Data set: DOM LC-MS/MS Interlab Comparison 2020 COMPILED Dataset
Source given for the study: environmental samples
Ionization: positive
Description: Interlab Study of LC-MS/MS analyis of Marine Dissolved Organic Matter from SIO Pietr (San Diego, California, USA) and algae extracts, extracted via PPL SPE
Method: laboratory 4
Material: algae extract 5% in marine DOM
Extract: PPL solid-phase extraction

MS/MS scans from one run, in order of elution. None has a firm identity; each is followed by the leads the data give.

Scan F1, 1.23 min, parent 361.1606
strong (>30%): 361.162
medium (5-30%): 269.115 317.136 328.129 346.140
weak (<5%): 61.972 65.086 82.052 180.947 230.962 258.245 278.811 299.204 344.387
Composition C15H25N2O8+; not identified further. A better scan would help confirm this.

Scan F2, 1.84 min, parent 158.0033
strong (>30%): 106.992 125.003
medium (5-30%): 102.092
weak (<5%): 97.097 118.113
Best ion formula, uncertain: C2H9NO3PS+. Some main peaks are unassigned, so the spectrum may be mixed.

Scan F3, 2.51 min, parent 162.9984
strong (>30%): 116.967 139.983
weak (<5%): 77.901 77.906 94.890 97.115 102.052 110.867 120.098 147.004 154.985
Likely inorganic or metal-containing ion.

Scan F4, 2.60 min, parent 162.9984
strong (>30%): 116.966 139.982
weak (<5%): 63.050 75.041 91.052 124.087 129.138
Likely inorganic or metal-containing ion.

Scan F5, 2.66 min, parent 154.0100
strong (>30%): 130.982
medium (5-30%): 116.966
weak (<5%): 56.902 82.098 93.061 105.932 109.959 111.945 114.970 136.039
Likely inorganic or metal-containing ion.

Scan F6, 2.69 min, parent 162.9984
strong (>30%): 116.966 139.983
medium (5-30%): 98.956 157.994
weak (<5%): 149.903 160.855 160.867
Likely inorganic or metal-containing ion.

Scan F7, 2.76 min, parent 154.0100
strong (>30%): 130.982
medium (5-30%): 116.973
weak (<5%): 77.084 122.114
Likely inorganic or metal-containing ion.

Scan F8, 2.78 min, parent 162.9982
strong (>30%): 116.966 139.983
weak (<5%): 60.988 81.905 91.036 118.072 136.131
Likely inorganic or metal-containing ion. A better scan would help confirm this.

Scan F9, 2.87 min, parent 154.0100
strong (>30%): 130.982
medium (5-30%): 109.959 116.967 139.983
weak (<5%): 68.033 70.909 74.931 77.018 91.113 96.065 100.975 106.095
Likely inorganic or metal-containing ion.

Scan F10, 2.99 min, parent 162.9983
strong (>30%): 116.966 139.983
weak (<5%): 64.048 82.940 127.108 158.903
Likely inorganic or metal-containing ion.

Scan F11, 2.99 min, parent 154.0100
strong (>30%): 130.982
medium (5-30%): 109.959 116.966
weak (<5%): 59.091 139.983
Likely inorganic or metal-containing ion.

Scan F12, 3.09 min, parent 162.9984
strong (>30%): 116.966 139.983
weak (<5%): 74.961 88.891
Likely inorganic or metal-containing ion.

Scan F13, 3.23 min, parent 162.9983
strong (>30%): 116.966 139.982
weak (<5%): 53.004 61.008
Likely inorganic or metal-containing ion.

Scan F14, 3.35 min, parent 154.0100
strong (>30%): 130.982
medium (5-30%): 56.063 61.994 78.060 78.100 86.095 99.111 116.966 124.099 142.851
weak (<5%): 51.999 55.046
Likely inorganic or metal-containing ion. A better scan would help confirm this.

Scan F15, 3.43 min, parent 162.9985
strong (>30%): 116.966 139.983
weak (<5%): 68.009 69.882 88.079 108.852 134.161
Likely inorganic or metal-containing ion.

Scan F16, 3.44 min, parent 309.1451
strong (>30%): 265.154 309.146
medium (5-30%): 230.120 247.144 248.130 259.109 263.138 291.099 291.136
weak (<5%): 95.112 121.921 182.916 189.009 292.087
Best ion formula, uncertain: C15H21N2O5+. A better scan would help confirm this.

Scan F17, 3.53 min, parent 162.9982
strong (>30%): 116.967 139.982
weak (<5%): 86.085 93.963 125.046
Likely inorganic or metal-containing ion.

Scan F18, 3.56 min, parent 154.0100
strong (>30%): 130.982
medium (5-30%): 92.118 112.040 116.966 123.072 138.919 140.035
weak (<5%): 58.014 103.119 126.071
Likely inorganic or metal-containing ion. A better scan would help confirm this.

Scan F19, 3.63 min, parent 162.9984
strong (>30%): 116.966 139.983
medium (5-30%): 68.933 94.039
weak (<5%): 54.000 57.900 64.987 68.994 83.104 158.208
Likely inorganic or metal-containing ion.

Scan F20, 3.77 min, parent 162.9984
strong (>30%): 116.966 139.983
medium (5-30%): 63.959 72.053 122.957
Likely inorganic or metal-containing ion.

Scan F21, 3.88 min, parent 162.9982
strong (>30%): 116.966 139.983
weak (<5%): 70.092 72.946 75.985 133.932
Likely inorganic or metal-containing ion.

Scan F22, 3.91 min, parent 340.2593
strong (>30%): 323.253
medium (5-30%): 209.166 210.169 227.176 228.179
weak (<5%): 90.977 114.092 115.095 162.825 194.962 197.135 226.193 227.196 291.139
Composition C18H34N3O3+; not identified further. A better scan would help confirm this. Some main peaks are unassigned, so the spectrum may be mixed.

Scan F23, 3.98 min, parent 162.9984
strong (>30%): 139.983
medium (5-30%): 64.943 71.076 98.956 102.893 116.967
Likely inorganic or metal-containing ion.

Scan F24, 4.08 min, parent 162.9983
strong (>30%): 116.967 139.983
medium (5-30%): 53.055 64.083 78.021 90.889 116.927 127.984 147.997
Likely inorganic or metal-containing ion.

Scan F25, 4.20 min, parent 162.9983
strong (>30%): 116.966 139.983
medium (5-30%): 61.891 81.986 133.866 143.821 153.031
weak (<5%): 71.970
Likely inorganic or metal-containing ion. A better scan would help confirm this.

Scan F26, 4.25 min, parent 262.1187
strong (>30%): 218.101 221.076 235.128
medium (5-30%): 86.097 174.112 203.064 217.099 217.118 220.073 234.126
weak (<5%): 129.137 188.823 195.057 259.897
Best ion formula, uncertain: C13H16N3O3+. Some main peaks are unassigned, so the spectrum may be mixed.

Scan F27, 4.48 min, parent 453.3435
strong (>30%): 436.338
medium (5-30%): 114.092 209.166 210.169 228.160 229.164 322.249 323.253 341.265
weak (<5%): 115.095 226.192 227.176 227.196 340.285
Best ion formula, uncertain: C24H45N4O4+.

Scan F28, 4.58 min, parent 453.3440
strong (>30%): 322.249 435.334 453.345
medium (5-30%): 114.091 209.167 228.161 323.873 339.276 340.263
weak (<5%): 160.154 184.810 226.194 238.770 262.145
Likely formula C24H44N4O4 ([M+H]+, ion C24H45N4O4+).
Candidates for C24H44N4O4 [M+H]+, with the chance of each: O=C1CCCCCNC(=O)CCCCCNC(=O)CCCCCNC(=O)CCCCCN1, p=50% | something else, p=50%
Peaks: 453.345: C24H45N4O4+ precursor | 435.334: C24H43N4O3+ | 340.263: C23H34NO+ | 339.276: C18H35N4O2+ | 322.249: C18H32N3O2+ | 228.161: C15H20N2+• | 114.091: C6H12NO+

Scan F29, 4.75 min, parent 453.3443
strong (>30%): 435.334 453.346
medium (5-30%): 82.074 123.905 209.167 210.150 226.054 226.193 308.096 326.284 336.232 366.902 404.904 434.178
Best ion formula, uncertain: C24H45N4O4+. A better scan would help confirm this.
